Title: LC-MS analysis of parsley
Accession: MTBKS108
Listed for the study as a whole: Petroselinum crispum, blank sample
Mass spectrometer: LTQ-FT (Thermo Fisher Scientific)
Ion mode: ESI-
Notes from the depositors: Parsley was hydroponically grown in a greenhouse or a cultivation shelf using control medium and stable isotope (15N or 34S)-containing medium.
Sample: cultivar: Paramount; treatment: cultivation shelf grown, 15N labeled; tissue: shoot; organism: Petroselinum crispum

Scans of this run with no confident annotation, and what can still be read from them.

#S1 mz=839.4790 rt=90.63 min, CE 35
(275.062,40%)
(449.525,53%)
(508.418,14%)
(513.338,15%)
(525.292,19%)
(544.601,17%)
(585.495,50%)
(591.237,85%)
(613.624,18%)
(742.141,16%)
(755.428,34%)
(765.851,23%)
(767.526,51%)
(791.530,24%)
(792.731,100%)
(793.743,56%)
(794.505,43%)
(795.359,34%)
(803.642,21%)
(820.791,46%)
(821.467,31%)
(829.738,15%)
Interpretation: Losses from the precursor: H2O to 821.467. Fragments: 821.467 C44H69O14-, 525.292 C24H45O12-, 275.062 C7H15O11-. Tentative composition C44H71O15-. Some main peaks are unassigned, so the spectrum may be mixed.

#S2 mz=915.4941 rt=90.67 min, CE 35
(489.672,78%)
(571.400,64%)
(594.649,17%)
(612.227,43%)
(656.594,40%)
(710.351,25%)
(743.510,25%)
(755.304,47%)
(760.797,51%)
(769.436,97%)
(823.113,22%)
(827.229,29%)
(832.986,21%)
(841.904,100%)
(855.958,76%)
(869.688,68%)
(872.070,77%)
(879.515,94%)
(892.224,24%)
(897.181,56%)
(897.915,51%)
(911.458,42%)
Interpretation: Losses from the precursor: C6H10O4 to 769.436. Tentative composition C46H75O18-. Another ion of the same compound would help confirm this. Some main peaks are unassigned, so the spectrum may be mixed.

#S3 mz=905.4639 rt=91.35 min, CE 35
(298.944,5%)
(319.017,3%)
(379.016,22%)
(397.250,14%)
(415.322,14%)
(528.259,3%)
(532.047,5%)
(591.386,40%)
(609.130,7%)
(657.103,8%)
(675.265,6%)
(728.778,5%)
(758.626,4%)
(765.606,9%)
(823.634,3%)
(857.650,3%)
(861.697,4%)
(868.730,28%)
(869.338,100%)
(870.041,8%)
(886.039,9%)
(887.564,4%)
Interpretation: Tentative composition C45H74ClO16-. Another ion of the same compound would help confirm this. Some main peaks are unassigned, so the spectrum may be mixed.

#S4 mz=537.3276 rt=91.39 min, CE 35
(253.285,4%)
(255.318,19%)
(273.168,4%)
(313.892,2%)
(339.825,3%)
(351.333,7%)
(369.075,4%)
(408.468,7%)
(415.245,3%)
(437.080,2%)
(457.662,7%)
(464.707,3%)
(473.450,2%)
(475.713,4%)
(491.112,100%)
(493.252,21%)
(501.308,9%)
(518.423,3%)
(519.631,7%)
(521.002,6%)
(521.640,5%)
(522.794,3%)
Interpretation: Tentative composition C26H49O11-. Some main peaks are unassigned, so the spectrum may be mixed.

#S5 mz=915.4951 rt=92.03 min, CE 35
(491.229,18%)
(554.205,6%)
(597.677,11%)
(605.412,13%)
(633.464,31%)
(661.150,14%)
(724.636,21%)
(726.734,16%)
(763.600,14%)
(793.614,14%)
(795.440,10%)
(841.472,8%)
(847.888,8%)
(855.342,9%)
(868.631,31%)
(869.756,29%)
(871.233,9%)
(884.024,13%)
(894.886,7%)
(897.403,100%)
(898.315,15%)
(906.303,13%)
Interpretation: Fragments: 795.440 C38H67O17-, 491.229 C26H35O9-. Tentative composition C46H75O18-. Some main peaks are unassigned, so the spectrum may be mixed.

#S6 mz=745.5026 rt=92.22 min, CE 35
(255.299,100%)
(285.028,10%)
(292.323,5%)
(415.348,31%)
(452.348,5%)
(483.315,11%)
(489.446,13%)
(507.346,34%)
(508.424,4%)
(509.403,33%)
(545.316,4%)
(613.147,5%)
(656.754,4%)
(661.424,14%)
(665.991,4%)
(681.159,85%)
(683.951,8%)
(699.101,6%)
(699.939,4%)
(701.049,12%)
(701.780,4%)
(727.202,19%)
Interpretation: Main product ions: 661.424 C38H62O7P-, 507.346 C26H52O7P-, 489.446 C29H62O3P-. Tentative composition C40H74O10P-. Some main peaks are unassigned, so the spectrum may be mixed.

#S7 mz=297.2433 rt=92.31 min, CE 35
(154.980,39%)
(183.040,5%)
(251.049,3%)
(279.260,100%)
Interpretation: Tentative composition C18H33O3-. Some main peaks are unassigned, so the spectrum may be mixed.

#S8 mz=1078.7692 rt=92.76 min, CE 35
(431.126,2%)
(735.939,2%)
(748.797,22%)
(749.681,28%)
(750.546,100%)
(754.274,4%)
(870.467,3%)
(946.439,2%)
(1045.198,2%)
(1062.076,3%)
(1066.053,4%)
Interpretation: A weak lead: PS 53:5, C59H106NO10P, [M+CH3COO]-. Confidence 0.55.

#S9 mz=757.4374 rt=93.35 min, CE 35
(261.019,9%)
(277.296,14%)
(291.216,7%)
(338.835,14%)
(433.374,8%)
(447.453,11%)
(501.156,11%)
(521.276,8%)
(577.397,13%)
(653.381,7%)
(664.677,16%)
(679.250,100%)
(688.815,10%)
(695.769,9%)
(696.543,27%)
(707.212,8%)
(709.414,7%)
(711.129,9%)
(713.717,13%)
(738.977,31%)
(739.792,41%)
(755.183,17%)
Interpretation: Tentative composition C39H65O14-. Some main peaks are unassigned, so the spectrum may be mixed.

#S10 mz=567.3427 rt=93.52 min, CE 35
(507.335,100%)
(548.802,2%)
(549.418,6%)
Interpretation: Formula candidates: C33H47N2O6- (56% of fragment height).

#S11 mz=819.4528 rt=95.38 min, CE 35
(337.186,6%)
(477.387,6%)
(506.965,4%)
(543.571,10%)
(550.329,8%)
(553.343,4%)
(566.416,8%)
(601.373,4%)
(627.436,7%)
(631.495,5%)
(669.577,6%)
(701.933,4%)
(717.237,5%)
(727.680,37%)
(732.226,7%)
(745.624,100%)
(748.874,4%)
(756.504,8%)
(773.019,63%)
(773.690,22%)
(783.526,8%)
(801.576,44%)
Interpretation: Assigned ions: 601.373 C35H53O8-, 337.186 C15H29O8-. Tentative composition C44H67O14-. Some main peaks are unassigned, so the spectrum may be mixed.

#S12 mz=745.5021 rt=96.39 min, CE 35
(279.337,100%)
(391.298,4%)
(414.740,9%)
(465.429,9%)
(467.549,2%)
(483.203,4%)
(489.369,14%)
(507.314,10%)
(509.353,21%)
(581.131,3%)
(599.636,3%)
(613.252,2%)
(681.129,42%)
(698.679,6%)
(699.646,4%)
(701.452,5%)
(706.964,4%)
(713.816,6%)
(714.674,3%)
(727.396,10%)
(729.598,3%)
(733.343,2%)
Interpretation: Tentative composition C40H74O10P-. A better scan would help confirm this. Some main peaks are unassigned, so the spectrum may be mixed.

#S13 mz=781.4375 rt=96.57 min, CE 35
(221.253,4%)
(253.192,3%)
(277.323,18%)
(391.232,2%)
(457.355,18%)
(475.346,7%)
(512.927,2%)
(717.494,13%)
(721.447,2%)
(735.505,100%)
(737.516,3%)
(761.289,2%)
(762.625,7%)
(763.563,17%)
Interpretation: Tentative composition C41H65O14-. Some main peaks are unassigned, so the spectrum may be mixed.

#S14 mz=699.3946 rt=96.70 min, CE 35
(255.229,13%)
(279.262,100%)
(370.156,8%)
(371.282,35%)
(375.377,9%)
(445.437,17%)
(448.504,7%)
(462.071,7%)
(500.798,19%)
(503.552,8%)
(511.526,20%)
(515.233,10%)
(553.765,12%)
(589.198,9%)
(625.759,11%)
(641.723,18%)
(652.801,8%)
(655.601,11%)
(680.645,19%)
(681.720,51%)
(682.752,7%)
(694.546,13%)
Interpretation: Tentative composition C36H59O13-. Some main peaks are unassigned, so the spectrum may be mixed.

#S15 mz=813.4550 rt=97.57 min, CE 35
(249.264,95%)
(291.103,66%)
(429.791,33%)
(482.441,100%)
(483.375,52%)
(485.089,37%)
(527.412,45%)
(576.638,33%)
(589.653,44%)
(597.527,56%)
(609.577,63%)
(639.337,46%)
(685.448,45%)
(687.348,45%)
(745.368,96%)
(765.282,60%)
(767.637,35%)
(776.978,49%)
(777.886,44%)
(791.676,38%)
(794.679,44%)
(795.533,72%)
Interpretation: Assigned ions: 527.412 C34H55O4-, 291.103 C19H15O3-. Tentative composition C42H70O13P-. Some main peaks are unassigned, so the spectrum may be mixed.

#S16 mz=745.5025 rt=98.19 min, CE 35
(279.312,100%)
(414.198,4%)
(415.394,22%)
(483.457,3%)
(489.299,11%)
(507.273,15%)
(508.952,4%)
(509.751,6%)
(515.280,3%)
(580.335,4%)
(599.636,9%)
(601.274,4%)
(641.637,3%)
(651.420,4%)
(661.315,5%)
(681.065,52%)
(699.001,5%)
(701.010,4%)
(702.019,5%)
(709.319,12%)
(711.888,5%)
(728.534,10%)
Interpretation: Peaks explained: 507.273 C24H44O9P-, 489.299 C25H46O7P-, 415.394 C29H51O-. Tentative composition C40H74O10P-. Some main peaks are unassigned, so the spectrum may be mixed.

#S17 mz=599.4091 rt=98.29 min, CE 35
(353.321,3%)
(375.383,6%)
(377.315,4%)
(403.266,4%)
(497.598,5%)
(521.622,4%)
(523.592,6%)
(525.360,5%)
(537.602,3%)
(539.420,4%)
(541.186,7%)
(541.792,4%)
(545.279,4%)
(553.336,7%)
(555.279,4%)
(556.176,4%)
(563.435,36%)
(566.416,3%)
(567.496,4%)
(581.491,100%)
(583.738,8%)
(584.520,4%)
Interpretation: Tentative composition C40H55O4-. A better scan would help confirm this. Some main peaks are unassigned, so the spectrum may be mixed.

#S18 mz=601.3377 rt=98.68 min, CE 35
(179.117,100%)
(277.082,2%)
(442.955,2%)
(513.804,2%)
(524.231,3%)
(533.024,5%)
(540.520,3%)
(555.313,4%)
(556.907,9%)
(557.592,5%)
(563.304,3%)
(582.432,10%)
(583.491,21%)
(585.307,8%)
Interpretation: Formula candidates: C25H54N4O8PS- (50% of fragment height).

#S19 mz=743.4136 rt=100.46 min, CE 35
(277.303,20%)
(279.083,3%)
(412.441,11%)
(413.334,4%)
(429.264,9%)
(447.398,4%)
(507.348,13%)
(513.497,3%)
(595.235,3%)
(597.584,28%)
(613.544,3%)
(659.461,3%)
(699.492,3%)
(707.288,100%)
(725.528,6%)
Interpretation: Assigned ions: 507.348 C26H52O7P-, 429.264 C26H37O5-. Tentative composition C38H64O12P-. Some main peaks are unassigned, so the spectrum may be mixed.

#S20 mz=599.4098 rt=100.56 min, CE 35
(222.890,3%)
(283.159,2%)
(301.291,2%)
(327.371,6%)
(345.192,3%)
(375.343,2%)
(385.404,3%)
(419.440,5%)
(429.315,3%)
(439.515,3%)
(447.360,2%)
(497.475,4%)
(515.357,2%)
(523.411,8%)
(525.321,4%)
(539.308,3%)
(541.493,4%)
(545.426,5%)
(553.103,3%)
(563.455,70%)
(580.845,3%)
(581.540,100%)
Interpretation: Tentative composition C40H55O4-. Some main peaks are unassigned, so the spectrum may be mixed.

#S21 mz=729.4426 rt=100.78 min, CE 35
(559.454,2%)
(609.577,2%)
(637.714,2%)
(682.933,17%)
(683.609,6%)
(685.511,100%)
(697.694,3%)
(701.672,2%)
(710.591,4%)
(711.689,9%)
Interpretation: Tentative composition C38H65O13-. Some main peaks are unassigned, so the spectrum may be mixed.

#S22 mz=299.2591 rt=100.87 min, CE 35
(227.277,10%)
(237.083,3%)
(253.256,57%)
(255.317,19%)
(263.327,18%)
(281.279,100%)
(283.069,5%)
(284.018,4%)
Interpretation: Tentative composition C18H35O3-. A better scan would help confirm this. Some main peaks are unassigned, so the spectrum may be mixed.
